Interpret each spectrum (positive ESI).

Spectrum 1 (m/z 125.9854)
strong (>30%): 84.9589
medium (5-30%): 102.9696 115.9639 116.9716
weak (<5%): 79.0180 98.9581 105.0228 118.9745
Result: Reads as inorganic or metal-containing ion. (p = 0.80). tR 14.8 min.

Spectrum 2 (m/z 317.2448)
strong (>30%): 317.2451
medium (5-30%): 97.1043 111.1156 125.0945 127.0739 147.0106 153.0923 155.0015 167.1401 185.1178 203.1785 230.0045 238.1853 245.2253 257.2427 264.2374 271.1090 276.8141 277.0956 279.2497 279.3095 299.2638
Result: A weak lead: FA 18:2 methyl ester, C19H34O2, [M+Na]+. tR 11.5 min.

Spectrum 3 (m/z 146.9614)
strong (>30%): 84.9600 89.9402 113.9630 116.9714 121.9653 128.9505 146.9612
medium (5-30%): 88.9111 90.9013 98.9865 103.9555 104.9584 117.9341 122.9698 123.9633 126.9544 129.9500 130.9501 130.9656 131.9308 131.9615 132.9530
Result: Reads as inorganic or metal-containing ion. (p = 0.65). tR 15.0 min.

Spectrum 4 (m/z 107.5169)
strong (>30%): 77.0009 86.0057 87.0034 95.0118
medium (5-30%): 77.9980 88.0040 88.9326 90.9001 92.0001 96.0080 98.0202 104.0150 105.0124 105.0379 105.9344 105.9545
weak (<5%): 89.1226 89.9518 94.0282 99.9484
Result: Formula: undetermined. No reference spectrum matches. tR 14.9 min.

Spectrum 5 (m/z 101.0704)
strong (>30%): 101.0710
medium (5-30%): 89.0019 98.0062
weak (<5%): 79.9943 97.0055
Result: Best ion formula, uncertain: C4H9N2O+. This scan alone may not settle the call. tR 14.7 min.

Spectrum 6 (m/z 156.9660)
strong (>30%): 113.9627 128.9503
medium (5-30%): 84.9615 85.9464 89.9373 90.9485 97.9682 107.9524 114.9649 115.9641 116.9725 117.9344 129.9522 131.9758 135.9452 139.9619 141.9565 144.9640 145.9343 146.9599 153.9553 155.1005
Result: Reads as inorganic or metal-containing ion. (p = 0.65). tR 15.0 min.

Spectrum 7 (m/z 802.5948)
strong (>30%): 184.0722 [C5H15NO4P+]
medium (5-30%): 124.9986 [C2H6O4P+] 146.9803 [C3HNO6+•] 185.0752 784.5874 785.5891 800.5784
weak (<5%): 86.0972 [C5H12N+] 104.1061 601.5125 623.5005 747.4826 802.6047
Result: Probably PC 36:2;O, C44H84NO9P, as [M+H]+. This scan alone may not settle the call. (p = 0.84). tR 13.1 min.

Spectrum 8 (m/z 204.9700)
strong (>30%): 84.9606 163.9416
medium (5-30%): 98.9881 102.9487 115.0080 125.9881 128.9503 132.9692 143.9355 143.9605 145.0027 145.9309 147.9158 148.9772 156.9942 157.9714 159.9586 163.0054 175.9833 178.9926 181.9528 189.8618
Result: Reads as inorganic or metal-containing ion. (p = 0.65). tR 15.0 min.

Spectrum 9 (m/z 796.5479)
strong (>30%): 184.0731
medium (5-30%): 124.9993 146.9817 [C2H5NaO4P+] 185.0760 613.4798 614.4872 737.4714 [C39H71NaO9P+ (loss of C3H9N)] 780.5542 781.5582 794.6045 796.5459 [C42H80NNaO9P+ (precursor)]
weak (<5%): 86.0960 [C5H12N+] 778.5358 782.5697 792.5886 793.5961
Result: Best ion formula, uncertain: C42H80NNaO9P+. (p = 0.64). tR 11.4 min.

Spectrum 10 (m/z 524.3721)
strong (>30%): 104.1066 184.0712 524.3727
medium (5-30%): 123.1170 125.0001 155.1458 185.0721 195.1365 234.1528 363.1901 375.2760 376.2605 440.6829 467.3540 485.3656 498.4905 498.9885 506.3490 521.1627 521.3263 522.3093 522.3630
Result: Fragments with one fitting formula: 123.1170 C9H15+, 104.1066 C5H14NO+. Possible markers: 104.1066 (choline). Formula: undetermined. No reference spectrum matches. tR 9.2 min.

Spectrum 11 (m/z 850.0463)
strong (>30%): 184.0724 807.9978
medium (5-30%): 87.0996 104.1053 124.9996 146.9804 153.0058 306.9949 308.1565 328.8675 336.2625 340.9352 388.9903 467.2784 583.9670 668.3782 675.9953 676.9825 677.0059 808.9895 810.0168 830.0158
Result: Losses from the precursor: C3H6 to 807.9978. Formula: undetermined. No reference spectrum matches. tR 14.2 min.

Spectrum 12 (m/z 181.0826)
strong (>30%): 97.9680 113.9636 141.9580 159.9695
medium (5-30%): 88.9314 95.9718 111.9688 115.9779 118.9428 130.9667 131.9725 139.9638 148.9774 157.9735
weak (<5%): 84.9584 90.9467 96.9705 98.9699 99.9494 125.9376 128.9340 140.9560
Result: Reads as inorganic or metal-containing ion. (p = 0.80). tR 15.0 min.

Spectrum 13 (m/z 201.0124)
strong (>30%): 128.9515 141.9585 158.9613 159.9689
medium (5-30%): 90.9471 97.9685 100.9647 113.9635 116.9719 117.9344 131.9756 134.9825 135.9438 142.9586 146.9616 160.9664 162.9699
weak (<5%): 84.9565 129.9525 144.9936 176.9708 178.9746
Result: Reads as inorganic or metal-containing ion. (p = 0.80). tR 15.0 min.

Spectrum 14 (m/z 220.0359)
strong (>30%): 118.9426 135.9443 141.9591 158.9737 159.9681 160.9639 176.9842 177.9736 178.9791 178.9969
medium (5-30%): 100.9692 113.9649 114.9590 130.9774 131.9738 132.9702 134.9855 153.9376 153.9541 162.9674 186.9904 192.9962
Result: Reads as inorganic or metal-containing ion. (p = 0.65). tR 15.0 min.

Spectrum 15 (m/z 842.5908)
strong (>30%): 184.0729 [C5H15NO4P+]
medium (5-30%): 125.0003 [C2H6O4P+] 185.0764 806.5702 [C46H81NO8P+ (loss of 2 H2O)] 807.5688 824.5811 [C46H83NO9P+ (loss of H2O)] 825.5874
weak (<5%): 86.0943 674.4511 808.5673 826.5958 840.5811
Result: Probably PC 38:4;O2, C46H84NO10P, as [M+H]+. (p = 0.75). tR 11.3 min.

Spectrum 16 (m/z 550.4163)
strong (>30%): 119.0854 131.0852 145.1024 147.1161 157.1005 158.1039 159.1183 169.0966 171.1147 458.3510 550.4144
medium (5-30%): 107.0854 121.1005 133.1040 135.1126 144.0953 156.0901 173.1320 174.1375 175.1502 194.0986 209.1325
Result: Fragments with one fitting formula: 173.1320 C13H17+, 169.0966 C8H13N2O2+, 157.1005 C12H13+, 147.1161 C11H15+, 135.1126 C5H15N2O2+, 131.0852 C10H11+, 121.1005 C9H13+, 119.0854 C9H11+, 107.0854 C8H11+. Formula: undetermined. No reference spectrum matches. tR 13.2 min.

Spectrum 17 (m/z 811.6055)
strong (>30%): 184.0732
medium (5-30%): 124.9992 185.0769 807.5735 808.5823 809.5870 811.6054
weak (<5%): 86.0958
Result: Probably PC 38:4, C46H84NO8P, as [M+H]+. The selected precursor is its M+1 isotope peak. (p = 0.77). tR 11.0 min.

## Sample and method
Source: Homo sapiens
Acquired on: maXis 4G
Preparation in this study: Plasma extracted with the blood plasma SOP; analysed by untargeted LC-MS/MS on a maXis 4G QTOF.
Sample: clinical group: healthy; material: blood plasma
Data set: Nobel twin study blood plasma
